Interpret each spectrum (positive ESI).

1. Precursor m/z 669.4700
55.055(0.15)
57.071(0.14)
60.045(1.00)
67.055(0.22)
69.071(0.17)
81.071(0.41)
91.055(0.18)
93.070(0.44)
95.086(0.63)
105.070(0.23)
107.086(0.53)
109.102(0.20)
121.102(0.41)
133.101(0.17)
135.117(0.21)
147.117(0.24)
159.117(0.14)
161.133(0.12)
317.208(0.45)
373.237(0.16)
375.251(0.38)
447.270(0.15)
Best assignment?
Small ions: 107.086 C8H11+, 95.086 C7H11+, 93.070 C7H9+, 81.071 C6H9+, 60.045 C2H6NO+. Eluted at 7.7 min.

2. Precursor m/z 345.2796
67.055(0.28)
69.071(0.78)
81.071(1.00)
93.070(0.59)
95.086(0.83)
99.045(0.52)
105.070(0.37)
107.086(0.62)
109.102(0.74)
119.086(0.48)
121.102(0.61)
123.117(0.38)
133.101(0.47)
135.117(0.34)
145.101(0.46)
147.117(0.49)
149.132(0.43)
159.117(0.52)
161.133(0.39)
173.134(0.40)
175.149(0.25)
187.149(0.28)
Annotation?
Small ions: 109.102 C8H13+, 107.086 C8H11+, 95.086 C7H11+, 93.070 C7H9+, 81.071 C6H9+. Eluted at 7.7 min.

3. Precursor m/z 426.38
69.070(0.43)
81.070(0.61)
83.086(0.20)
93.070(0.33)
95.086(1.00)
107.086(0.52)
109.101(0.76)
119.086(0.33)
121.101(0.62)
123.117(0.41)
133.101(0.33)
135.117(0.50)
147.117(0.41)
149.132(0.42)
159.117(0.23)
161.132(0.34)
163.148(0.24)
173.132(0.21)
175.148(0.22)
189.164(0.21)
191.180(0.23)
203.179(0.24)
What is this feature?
Small ions: 135.117 C10H15+, 109.101 C8H13+, 107.086 C8H11+, 95.086 C7H11+, 81.070 C6H9+. Eluted at 7.7 min.

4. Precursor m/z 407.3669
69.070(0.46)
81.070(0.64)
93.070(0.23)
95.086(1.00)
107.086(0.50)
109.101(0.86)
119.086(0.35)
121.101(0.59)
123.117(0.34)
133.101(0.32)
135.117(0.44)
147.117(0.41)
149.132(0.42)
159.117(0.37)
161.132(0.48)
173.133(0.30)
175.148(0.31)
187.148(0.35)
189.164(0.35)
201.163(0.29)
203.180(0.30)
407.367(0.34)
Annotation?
Small ions: 161.132 C12H17+, 109.101 C8H13+, 107.086 C8H11+, 95.086 C7H11+, 81.070 C6H9+. Eluted at 7.7 min.

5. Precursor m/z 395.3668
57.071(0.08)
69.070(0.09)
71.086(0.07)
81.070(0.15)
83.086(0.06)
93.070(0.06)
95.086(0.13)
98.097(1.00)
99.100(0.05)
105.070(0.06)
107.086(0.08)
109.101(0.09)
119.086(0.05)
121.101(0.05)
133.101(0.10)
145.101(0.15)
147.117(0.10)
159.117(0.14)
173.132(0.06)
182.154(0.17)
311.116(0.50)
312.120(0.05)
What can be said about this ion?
Small ions: 147.117 C11H15+, 145.101 C11H13+, 98.097 C6H12N+, 95.086 C7H11+, 81.070 C6H9+. Eluted at 7.7 min.

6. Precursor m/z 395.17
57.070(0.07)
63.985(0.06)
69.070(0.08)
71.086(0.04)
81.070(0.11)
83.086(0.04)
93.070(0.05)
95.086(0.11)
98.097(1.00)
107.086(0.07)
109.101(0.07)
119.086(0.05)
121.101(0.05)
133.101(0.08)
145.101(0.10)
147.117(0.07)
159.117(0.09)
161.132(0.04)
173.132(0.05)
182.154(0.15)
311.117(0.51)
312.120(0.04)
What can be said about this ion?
Small ions: 159.117 C12H15+, 133.101 C10H13+, 98.097 C6H12N+, 95.086 C7H11+, 81.070 C6H9+. Eluted at 7.7 min.

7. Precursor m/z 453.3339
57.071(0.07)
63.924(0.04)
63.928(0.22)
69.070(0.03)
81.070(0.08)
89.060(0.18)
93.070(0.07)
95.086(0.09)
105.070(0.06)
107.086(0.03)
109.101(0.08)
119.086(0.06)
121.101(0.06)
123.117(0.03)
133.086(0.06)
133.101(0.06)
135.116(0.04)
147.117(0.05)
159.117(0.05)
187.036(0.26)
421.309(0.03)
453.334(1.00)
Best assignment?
Small ions: 109.101 C8H13+, 95.086 C7H11+, 93.070 C7H9+, 89.060 C4H9O2+, 81.070 C6H9+. Often a marker: 89.060 (polyethylene glycol unit); isomers are possible. Eluted at 7.7 min.

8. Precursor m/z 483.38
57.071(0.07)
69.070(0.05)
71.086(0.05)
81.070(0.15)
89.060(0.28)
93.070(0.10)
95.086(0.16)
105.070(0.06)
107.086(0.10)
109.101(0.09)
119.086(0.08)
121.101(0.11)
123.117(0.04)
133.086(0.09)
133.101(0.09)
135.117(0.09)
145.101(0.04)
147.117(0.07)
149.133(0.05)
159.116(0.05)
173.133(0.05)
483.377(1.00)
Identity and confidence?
Small ions: 107.086 C8H11+, 95.086 C7H11+, 93.070 C7H9+, 89.060 C4H9O2+, 81.070 C6H9+. Often a marker: 89.060 (polyethylene glycol unit); isomers are possible. Eluted at 7.7 min.

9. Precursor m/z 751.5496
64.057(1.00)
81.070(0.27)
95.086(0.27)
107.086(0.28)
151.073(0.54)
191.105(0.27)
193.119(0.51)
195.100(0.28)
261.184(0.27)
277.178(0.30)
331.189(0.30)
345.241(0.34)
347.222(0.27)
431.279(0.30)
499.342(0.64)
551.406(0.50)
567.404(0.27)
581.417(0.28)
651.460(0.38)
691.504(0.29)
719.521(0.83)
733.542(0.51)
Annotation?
Small ions: 107.086 C8H11+, 95.086 C7H11+, 81.070 C6H9+. Eluted at 7.7 min.

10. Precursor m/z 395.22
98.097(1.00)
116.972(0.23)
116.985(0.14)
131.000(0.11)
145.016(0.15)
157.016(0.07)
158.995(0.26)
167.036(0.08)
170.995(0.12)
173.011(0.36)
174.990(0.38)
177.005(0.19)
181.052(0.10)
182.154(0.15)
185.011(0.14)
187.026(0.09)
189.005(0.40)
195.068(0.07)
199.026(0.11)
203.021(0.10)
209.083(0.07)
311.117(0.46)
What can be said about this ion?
Small ions: 98.097 C6H12N+. Eluted at 7.7 min.

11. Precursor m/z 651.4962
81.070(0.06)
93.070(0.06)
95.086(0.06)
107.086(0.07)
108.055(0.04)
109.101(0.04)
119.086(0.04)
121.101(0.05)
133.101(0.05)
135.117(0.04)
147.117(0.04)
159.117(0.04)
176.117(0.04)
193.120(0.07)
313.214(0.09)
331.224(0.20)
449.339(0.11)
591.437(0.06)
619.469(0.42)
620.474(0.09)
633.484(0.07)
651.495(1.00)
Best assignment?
Small ions: 133.101 C10H13+, 107.086 C8H11+, 95.086 C7H11+, 93.070 C7H9+, 81.070 C6H9+. Eluted at 7.7 min.

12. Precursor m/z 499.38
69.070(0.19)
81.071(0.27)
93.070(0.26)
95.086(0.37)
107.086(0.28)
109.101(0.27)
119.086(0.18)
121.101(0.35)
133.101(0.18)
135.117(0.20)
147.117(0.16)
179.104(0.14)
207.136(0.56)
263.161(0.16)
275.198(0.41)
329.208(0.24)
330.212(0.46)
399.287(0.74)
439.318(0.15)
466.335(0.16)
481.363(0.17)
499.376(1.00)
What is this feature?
Small ions: 109.101 C8H13+, 107.086 C8H11+, 95.086 C7H11+, 93.070 C7H9+, 81.071 C6H9+. Eluted at 7.7 min.

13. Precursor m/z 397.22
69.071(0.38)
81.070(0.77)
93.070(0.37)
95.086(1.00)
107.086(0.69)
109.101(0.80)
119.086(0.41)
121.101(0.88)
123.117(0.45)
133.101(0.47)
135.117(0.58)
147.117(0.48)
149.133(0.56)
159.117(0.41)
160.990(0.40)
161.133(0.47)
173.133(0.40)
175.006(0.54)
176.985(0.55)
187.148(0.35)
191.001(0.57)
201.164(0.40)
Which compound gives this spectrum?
Small ions: 135.117 C10H15+, 109.101 C8H13+, 107.086 C8H11+, 95.086 C7H11+, 81.070 C6H9+. Eluted at 7.7 min.

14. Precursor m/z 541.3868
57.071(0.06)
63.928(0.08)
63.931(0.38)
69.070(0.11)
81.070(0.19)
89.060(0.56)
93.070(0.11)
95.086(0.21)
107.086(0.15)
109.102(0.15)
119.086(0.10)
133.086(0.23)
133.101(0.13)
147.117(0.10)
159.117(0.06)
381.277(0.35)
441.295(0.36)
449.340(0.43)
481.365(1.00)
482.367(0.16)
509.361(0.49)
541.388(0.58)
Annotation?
Small ions: 133.086 C6H13O3+, 109.102 C8H13+, 95.086 C7H11+, 89.060 C4H9O2+, 81.070 C6H9+. Often a marker: 133.086 (polyethylene glycol unit), 89.060 (polyethylene glycol unit); isomers are possible. Eluted at 7.7 min.

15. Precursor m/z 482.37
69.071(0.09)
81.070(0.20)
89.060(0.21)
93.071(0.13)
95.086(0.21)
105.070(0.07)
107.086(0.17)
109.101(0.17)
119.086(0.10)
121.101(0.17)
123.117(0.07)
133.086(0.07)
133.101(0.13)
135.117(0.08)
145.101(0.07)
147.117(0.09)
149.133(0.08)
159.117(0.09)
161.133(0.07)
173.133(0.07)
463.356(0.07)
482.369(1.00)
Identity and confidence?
Ion formula probably C32H49O3+. What was isolated is the M+1 isotope of that ion. Eluted at 7.7 min.

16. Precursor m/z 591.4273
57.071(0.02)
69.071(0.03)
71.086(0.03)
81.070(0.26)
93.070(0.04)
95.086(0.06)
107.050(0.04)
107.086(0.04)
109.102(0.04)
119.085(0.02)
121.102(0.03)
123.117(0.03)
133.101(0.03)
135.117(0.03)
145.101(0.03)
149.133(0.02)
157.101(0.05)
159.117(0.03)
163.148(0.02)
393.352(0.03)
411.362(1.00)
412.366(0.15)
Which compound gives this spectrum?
Small ions: 157.101 C12H13+, 95.086 C7H11+, 81.070 C6H9+. Eluted at 7.8 min.

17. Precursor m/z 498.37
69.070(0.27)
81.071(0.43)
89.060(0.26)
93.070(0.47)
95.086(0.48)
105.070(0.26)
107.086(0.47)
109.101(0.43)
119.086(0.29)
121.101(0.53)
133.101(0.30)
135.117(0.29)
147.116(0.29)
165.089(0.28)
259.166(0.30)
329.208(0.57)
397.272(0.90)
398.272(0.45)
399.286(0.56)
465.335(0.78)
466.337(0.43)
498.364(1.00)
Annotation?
Small ions: 109.101 C8H13+, 107.086 C8H11+, 95.086 C7H11+, 93.070 C7H9+, 81.071 C6H9+. Eluted at 7.8 min.

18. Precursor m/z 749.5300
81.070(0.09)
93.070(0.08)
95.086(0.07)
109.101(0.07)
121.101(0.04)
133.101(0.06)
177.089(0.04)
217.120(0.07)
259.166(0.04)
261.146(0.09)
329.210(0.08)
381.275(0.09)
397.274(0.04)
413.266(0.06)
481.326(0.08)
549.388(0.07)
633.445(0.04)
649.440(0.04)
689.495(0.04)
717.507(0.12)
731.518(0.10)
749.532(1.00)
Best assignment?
Small ions: 109.101 C8H13+, 95.086 C7H11+, 93.070 C7H9+, 81.070 C6H9+. Eluted at 7.8 min.

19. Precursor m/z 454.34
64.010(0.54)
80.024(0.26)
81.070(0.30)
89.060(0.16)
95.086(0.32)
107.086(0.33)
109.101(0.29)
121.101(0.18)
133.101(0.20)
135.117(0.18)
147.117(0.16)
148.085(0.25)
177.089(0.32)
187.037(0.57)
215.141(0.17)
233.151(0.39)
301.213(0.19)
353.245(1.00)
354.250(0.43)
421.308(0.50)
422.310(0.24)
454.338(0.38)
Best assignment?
Small ions: 133.101 C10H13+, 109.101 C8H13+, 107.086 C8H11+, 95.086 C7H11+, 81.070 C6H9+. Eluted at 7.8 min.

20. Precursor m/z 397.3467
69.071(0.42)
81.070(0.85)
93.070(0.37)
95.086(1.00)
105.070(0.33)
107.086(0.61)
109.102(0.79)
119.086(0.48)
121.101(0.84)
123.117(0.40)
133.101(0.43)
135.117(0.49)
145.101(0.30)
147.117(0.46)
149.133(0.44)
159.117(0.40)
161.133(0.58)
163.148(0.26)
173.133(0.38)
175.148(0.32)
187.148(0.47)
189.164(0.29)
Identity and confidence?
Small ions: 161.133 C12H17+, 109.102 C8H13+, 107.086 C8H11+, 95.086 C7H11+, 81.070 C6H9+. Eluted at 7.8 min.

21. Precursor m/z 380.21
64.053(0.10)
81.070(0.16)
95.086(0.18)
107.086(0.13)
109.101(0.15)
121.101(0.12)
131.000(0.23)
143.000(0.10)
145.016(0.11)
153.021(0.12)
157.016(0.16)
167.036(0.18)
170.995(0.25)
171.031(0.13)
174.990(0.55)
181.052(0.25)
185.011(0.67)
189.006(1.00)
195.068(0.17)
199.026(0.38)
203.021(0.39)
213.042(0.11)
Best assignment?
Reads as metal adduct ion. Eluted at 7.8 min.

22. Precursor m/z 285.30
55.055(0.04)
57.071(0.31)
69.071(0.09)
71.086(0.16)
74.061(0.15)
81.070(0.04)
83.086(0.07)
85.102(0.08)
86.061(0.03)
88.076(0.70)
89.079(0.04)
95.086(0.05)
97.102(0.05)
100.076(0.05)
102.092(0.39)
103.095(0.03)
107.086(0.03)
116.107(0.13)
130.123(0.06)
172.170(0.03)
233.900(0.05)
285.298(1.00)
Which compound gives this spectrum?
Small ions: 85.102 C6H13+, 83.086 C6H11+, 74.061 C3H8NO+, 71.086 C5H11+, 69.071 C5H9+. Eluted at 7.8 min.

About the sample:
Organism or sample type: Euphorbiaceae
Mass spectrometer: Q-Exactive Plus
Preparation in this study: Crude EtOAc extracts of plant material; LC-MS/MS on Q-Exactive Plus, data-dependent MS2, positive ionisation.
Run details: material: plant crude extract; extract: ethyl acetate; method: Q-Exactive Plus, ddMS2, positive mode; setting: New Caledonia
Data set: New Caledonian Euphorbiaceae part2
MassIVE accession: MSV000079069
